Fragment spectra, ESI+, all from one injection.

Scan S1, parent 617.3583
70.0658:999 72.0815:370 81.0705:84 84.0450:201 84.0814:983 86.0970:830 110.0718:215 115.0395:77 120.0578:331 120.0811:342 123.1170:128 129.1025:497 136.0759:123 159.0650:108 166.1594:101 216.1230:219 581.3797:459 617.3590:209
Fragments with one fitting formula: 166.1594 C11H20N+, 136.0759 C8H10NO+, 129.1025 C6H13N2O+, 123.1170 C9H15+, 120.0811 C8H10N+, 115.0395 C5H7O3+, 110.0718 C5H8N3+, 86.0970 C5H12N+, 84.0814 C5H10N+, 84.0450 C4H6NO+, 81.0705 C6H9+, 72.0815 C4H10N+, 70.0658 C4H8N+. Often a marker: 120.0811 (phenylalanine immonium), 110.0718 (histidine immonium), 86.0970 (leucine or isoleucine immonium); isomers are possible. No confident formula. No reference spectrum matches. Retention 8.1 min.

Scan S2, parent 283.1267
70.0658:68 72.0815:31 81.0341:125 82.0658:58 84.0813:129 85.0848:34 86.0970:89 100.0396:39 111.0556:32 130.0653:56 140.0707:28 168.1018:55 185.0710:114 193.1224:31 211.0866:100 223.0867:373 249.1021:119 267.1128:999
Fragments with one fitting formula: 130.0653 C9H8N+, 86.0970 C5H12N+, 84.0813 C5H10N+, 82.0658 C5H8N+, 81.0341 C5H5O+, 70.0658 C4H8N+. No confident formula. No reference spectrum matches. Retention 8.4 min.

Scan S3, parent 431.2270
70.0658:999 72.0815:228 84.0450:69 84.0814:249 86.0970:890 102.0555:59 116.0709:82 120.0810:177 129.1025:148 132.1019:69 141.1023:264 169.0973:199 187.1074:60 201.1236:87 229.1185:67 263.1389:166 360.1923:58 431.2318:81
Fragments with one fitting formula: 169.0973 C8H13N2O2+, 141.1023 C7H13N2O+, 132.1019 C6H14NO2+, 129.1025 C6H13N2O+, 120.0810 C8H10N+, 116.0709 C5H10NO2+, 102.0555 C4H8NO2+, 86.0970 C5H12N+, 84.0814 C5H10N+, 84.0450 C4H6NO+, 72.0815 C4H10N+, 70.0658 C4H8N+. Often a marker: 120.0810 (phenylalanine immonium), 86.0970 (leucine or isoleucine immonium), 84.0814 (lysine or pipecolate immonium); isomers are possible. No confident formula. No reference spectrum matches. Retention 8.0 min.

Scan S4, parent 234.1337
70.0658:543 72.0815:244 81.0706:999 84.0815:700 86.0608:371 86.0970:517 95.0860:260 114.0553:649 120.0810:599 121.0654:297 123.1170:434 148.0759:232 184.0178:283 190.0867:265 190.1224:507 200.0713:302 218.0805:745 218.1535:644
Tentative composition C10H20NO5+. Estimated probability 0.80. Retention 8.1 min.
Peaks:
- 70.0658: C4H8N+ (loss of C6H12O5)
- 72.0815: C4H10N+ (loss of C6H10O5)
- 81.0706: C6H9+ (loss of C4H11NO5)
- 84.0815: C5H10N+ (loss of C5H10O5)
- 86.0608: C4H8NO+ (loss of C6H12O4)
- 86.0970: C5H12N+ (loss of C5H8O5)
- 95.0860: C7H11+ (loss of C3H9NO5)
- 114.0553: C5H8NO2+ (loss of C5H12O3)
- 120.0810: C8H10N+ (loss of C2H10O5)
- 121.0654: C8H9O+ (loss of C2H11NO4)
- 123.1170: C9H15+ (loss of CH5NO5)
- 148.0759: C9H10NO+ (loss of CH10O4)

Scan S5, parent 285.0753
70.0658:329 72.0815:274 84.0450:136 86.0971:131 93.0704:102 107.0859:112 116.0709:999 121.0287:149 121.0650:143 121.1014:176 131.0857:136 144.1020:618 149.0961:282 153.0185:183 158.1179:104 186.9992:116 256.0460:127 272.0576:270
Fragments with one fitting formula: 149.0961 C10H13O+, 144.1020 C7H14NO2+, 131.0857 C10H11+, 121.0650 C8H9O+, 116.0709 C5H10NO2+, 107.0859 C8H11+, 93.0704 C7H9+, 86.0971 C5H12N+, 84.0450 C4H6NO+, 72.0815 C4H10N+, 70.0658 C4H8N+. Often a marker: 70.0658 (proline immonium); isomers are possible. No confident formula. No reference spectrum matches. Retention 8.5 min.

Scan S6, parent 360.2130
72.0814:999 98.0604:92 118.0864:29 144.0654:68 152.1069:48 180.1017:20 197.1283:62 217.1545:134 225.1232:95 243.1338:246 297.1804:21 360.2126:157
[M+H]+ of C16H29N3O6; a weak lead is CC(C)C(NC(=O)C(NC(=O)CCCC(N)C(=O)O)C(C)C)C(=O)O or something close to it. Likely class: Carboxylic acids and derivatives. Estimated probability 0.52. Retention 8.3 min.
Peaks:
- 72.0814: C4H10N+
- 98.0604: C5H8NO+
- 144.0654: C6H10NO3+
- 152.1069: C9H14NO+
- 197.1283: C10H17N2O2+ (loss of C6H13NO4)
- 217.1545: C10H21N2O3+ (loss of C6H9NO3)
- 225.1232: C11H17N2O3+ (loss of C5H13NO3)
- 243.1338: C11H19N2O4+ (loss of C5H11NO2)
- 360.2126: C16H30N3O6+ (precursor)
Possible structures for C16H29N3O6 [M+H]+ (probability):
- CC(C)C(NC(=O)C(NC(=O)CCCC(N)C(=O)O)C(C)C)C(=O)O, p=0.39
- other, p=0.61

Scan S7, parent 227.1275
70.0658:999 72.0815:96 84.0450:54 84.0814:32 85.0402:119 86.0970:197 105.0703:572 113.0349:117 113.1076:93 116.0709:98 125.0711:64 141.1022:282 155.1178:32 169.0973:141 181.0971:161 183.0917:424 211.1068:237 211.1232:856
Fragments with one fitting formula: 169.0973 C8H13N2O2+, 105.0703 C8H9+, 86.0970 C5H12N+, 72.0815 C4H10N+, 70.0658 C4H8N+. Often a marker: 86.0970 (leucine or isoleucine immonium), 70.0658 (proline immonium); isomers are possible. No confident formula. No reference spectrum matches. Retention 8.2 min.

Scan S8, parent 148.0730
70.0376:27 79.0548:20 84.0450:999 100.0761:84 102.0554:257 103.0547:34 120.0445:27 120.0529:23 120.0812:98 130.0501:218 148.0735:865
Fragments with one fitting formula: 102.0554 C4H8NO2+, 100.0761 C5H10NO+, 84.0450 C4H6NO+. Often a marker: 84.0450 (glutamate or glutamine fragment); isomers are possible. No confident formula. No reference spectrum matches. Retention 8.2 min.

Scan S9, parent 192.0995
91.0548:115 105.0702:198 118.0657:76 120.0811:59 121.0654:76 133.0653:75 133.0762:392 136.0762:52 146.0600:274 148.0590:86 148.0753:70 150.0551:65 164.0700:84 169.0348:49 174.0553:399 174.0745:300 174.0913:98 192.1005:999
Fragments with one fitting formula: 136.0762 C8H10NO+, 133.0762 C8H9N2+, 120.0811 C8H10N+, 118.0657 C8H8N+. No confident formula. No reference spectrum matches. Retention 8.4 min.

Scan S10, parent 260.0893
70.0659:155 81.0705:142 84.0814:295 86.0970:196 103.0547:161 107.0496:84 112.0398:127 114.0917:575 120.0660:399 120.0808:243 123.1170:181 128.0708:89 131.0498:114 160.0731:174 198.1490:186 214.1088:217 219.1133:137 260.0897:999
Ranked ion formulas (unconfirmed): C7H19NO7P+ 0.70; C12H15NNaO4+ 0.21. Assuming C7H19NO7P+: peaks explained: 128.0708 C6H10NO2+, 120.0660 C4H10NO3+, 114.0917 C6H12NO+, 112.0398 C5H6NO2+, 107.0496 C7H7O+, 86.0970 C5H12N+, 84.0814 C5H10N+, 81.0705 C6H9+, 70.0659 C4H8N+. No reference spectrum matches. Retention 8.4 min.

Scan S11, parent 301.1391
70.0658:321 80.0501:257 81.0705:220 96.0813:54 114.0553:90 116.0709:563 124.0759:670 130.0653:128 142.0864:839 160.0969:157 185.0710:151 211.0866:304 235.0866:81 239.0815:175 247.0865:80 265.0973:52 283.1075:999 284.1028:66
Ion C13H21N2O6+, likely [M+H]+ of C13H20N2O6; structure open. Estimated probability 0.90. Retention 8.1 min.
Peaks:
- 70.0658: C4H8N+
- 80.0501: C5H6N+
- 81.0705: C6H9+
- 96.0813: C6H10N+
- 114.0553: C5H8NO2+ (loss of C8H13NO4)
- 116.0709: C5H10NO2+ (loss of C8H11NO4)
- 124.0759: C7H10NO+ (loss of C6H11NO5)
- 130.0653: C9H8N+ (loss of C4H13NO6)
- 142.0864: C7H12NO2+ (loss of C6H9NO4)
- 160.0969: C7H14NO3+ (loss of C6H7NO3)
- 185.0710: C11H9N2O+ (loss of C2H12O5)
- 211.0866: C13H11N2O+ (loss of H10O5)

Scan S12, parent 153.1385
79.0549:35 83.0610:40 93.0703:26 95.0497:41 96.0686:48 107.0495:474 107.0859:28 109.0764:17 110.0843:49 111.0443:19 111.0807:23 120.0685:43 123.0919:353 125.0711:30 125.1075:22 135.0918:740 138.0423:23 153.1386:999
Tentative composition C9H17N2+. Retention 8.2 min.

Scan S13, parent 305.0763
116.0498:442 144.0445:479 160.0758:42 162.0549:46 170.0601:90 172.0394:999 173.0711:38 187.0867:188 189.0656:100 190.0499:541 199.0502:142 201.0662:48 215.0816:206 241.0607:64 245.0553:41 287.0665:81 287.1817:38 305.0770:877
[M+H]+ of C14H12N2O6; a weak lead is 2-(2-oxo-1,2-dihydroquinoline-4-carboxamido)succinic acid, O=C(O)CC(NC(=O)c1cc(O)nc2ccccc12)C(=O)O or something close to it. Likely class: Carboxylic acids and derivatives. Estimated probability 0.50. Retention 8.5 min.
Peaks:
- 116.0498: C8H6N+ (loss of C6H7NO6)
- 144.0445: C9H6NO+ (loss of C5H7NO5)
- 160.0758: C10H10NO+ (loss of C4H3NO5)
- 162.0549: C9H8NO2+ (loss of C5H5NO4)
- 170.0601: C11H8NO+ (loss of C3H5NO5)
- 172.0394: C10H6NO2+ (loss of C4H7NO4)
- 187.0867: C11H11N2O+ (loss of C3H2O5)
- 189.0656: C10H9N2O2+ (loss of C4H4O4)
- 190.0499: C10H8NO3+ (loss of C4H5NO3)
- 199.0502: C11H7N2O2+ (loss of C3H6O4)
- 201.0662: C11H9N2O2+ (loss of C3H4O4)
- 215.0816: C12H11N2O2+ (loss of C2H2O4)
- 241.0607: C13H9N2O3+ (loss of CH2O2 + H2O)
- 245.0553: C12H9N2O4+ (loss of C2H4O2)
- 287.0665: C14H11N2O5+ (loss of H2O)
- 305.0770: C14H13N2O6+ (precursor)
Possible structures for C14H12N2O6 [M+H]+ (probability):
- 2-(2-oxo-1,2-dihydroquinoline-4-carboxamido)succinic acid, O=C(O)CC(NC(=O)c1cc(O)nc2ccccc12)C(=O)O, p=0.15
- other, p=0.85

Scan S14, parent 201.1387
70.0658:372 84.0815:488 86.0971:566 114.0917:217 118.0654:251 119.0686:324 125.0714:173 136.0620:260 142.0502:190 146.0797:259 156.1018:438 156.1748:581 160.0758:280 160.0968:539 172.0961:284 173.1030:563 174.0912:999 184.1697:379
Fragments with one fitting formula: 118.0654 C8H8N+, 86.0971 C5H12N+, 84.0815 C5H10N+, 70.0658 C4H8N+. Often a marker: 84.0815 (lysine or pipecolate immonium), 70.0658 (proline immonium); isomers are possible. No confident formula. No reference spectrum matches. Retention 8.2 min.

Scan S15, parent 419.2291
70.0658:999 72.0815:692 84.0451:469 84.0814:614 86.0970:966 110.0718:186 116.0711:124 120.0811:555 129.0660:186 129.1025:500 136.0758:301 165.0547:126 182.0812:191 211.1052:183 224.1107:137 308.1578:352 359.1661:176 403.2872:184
Tentative composition C21H31N4O5+. Estimated probability 0.52. Retention 8.1 min.
Peaks:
- 70.0658: C4H8N+
- 72.0815: C4H10N+
- 84.0451: C4H6NO+
- 84.0814: C5H10N+
- 86.0970: C5H12N+
- 110.0718: C5H8N3+
- 116.0711: C5H10NO2+
- 120.0811: C8H10N+
- 129.0660: C5H9N2O2+
- 129.1025: C6H13N2O+
- 136.0758: C8H10NO+
- 165.0547: C9H9O3+
- 182.0812: C9H12NO3+

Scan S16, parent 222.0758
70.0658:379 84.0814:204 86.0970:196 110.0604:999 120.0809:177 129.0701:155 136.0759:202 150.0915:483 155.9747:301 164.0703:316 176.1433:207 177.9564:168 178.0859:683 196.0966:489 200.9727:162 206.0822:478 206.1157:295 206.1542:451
Tentative composition C11H12NO4+. Estimated probability 0.59. Retention 8.1 min.
Peaks:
- 70.0658: C4H8N+ (loss of C7H4O4)
- 110.0604: C6H8NO+ (loss of C5H4O3)
- 120.0809: C8H10N+ (loss of C3H2O4)
- 129.0701: C10H9+ (loss of CH3NO4)
- 136.0759: C8H10NO+ (loss of C3H2O3)
- 150.0915: C9H12NO+ (loss of C2O3)
- 164.0703: C9H10NO2+ (loss of C2H2O2)
- 178.0859: C10H12NO2+ (loss of CO2)

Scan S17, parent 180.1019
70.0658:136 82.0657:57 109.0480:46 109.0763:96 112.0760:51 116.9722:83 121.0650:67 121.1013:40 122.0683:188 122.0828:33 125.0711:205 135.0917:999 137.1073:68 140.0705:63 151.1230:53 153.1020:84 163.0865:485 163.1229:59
Tentative composition C10H14NO2+. Some main peaks are unassigned, so the spectrum may be mixed. Retention 8.3 min.

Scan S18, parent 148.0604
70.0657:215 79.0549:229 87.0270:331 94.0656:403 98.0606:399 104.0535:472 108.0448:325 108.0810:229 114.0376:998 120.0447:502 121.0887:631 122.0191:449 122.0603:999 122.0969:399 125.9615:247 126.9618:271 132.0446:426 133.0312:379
Tentative composition C5H10NO4+. Some main peaks are unassigned, so the spectrum may be mixed. Retention 8.0 min.

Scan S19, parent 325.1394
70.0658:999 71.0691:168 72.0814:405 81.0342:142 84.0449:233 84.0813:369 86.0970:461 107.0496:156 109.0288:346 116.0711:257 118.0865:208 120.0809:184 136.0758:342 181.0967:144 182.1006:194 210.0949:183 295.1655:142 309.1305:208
Tentative composition C15H21N2O6+. Estimated probability 0.57. Retention 8.3 min.
Peaks:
- 70.0658: C4H8N+
- 72.0814: C4H10N+
- 81.0342: C5H5O+
- 84.0449: C4H6NO+
- 84.0813: C5H10N+
- 86.0970: C5H12N+
- 107.0496: C7H7O+
- 109.0288: C6H5O2+
- 116.0711: C5H10NO2+
- 118.0865: C5H12NO2+
- 120.0809: C8H10N+
- 136.0758: C8H10NO+ (loss of C7H11NO5)
- 181.0967: C9H13N2O2+ (loss of C6H8O4)

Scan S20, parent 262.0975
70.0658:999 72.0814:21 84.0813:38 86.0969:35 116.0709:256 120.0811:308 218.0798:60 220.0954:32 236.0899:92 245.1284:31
Fragments with one fitting formula: 120.0811 C8H10N+, 116.0709 C5H10NO2+, 70.0658 C4H8N+. Often a marker: 120.0811 (phenylalanine immonium), 70.0658 (proline immonium); isomers are possible. Ranked ion formulas (unconfirmed): C16H12N3O+ 0.48. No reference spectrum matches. Retention 8.1 min.

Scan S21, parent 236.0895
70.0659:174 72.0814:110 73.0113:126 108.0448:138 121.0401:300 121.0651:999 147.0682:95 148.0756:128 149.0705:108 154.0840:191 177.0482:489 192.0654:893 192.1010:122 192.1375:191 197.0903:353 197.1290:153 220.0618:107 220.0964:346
Losses from the precursor: CO2 to 192.1010. Fragments with one fitting formula: 121.0651 C8H9O+, 108.0448 C6H6NO+, 72.0814 C4H10N+, 70.0659 C4H8N+. Often a marker: 70.0659 (proline immonium); isomers are possible. No confident formula. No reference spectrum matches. Retention 8.3 min.

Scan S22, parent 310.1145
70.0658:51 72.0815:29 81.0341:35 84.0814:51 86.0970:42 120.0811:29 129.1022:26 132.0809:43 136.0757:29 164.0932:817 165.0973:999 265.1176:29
Tentative composition C12H16N5O5+. Retention 8.0 min.

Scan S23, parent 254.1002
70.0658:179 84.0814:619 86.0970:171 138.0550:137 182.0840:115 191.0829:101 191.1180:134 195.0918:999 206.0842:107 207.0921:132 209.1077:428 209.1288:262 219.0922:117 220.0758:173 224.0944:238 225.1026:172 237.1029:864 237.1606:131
Fragments with one fitting formula: 86.0970 C5H12N+, 84.0814 C5H10N+, 70.0658 C4H8N+. Often a marker: 86.0970 (leucine or isoleucine immonium), 84.0814 (lysine or pipecolate immonium), 70.0658 (proline immonium); isomers are possible. No confident formula. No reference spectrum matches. Retention 8.0 min.

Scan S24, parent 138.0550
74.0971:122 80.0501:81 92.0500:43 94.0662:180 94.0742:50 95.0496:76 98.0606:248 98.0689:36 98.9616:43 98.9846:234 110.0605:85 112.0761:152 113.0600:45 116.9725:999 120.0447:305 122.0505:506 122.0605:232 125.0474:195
The ion is C7H8NO2+. Some main peaks are unassigned, so the spectrum may be mixed. Retention 8.0 min.

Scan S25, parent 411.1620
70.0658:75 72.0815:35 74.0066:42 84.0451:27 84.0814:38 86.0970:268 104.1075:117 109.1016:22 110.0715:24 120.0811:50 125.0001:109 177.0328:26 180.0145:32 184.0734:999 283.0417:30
Fragments with one fitting formula: 104.1075 C5H14NO+, 86.0970 C5H12N+, 70.0658 C4H8N+. No confident formula. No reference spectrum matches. Retention 8.3 min.

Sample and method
Run type: blank
Dataset: Streptomyces clavuligerus Lab
Keywords: Specialized metabolites
Accession: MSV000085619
